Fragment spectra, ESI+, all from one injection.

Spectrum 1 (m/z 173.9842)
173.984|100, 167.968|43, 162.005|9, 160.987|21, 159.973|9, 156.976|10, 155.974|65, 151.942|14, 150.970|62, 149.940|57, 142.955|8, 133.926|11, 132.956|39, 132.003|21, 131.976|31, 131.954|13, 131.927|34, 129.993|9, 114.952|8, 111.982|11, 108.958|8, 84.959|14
Likely inorganic or metal-containing ion. Retention time: 14.9 min.

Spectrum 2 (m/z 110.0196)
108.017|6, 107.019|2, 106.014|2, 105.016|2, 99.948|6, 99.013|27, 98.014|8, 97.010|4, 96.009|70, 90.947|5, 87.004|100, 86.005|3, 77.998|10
Likely magnesium adduct ion: MgC2H7O2Na+. Retention time: 14.9 min.

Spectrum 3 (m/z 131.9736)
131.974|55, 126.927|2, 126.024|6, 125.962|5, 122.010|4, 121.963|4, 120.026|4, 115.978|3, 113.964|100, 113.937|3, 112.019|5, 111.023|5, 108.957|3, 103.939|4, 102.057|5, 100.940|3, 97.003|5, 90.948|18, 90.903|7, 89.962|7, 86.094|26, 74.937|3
Likely inorganic or metal-containing ion. Retention time: 14.9 min.

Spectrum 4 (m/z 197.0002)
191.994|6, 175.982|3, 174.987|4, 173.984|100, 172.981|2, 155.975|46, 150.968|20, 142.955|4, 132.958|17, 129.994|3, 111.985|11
Likely inorganic or metal-containing ion. Retention time: 14.9 min.

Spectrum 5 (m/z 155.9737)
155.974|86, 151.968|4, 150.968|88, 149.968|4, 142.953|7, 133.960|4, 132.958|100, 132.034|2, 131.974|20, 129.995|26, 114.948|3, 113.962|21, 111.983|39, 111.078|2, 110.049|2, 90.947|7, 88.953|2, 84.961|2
Likely inorganic or metal-containing ion. Retention time: 14.9 min.

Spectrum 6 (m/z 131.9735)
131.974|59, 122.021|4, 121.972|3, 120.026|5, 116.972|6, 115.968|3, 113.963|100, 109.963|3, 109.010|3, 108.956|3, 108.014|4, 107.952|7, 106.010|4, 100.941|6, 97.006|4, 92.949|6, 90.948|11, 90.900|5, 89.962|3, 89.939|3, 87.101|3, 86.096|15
Likely inorganic or metal-containing ion. Retention time: 14.9 min.

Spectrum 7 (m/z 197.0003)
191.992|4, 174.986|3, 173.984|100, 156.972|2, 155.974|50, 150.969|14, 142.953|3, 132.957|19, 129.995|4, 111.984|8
Likely inorganic or metal-containing ion. Retention time: 14.9 min.

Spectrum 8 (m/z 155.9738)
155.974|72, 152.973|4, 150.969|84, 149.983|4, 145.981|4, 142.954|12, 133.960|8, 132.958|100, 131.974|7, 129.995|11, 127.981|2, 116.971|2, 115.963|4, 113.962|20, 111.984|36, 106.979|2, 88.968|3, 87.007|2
Likely inorganic or metal-containing ion. Retention time: 14.9 min.

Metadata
Organism or sample type: Mus musculus
Instrument: maXis
Study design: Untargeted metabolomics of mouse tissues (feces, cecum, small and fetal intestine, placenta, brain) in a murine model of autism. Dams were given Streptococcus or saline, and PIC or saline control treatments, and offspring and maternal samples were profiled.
Data set: CalTech murine model autism study
Keywords: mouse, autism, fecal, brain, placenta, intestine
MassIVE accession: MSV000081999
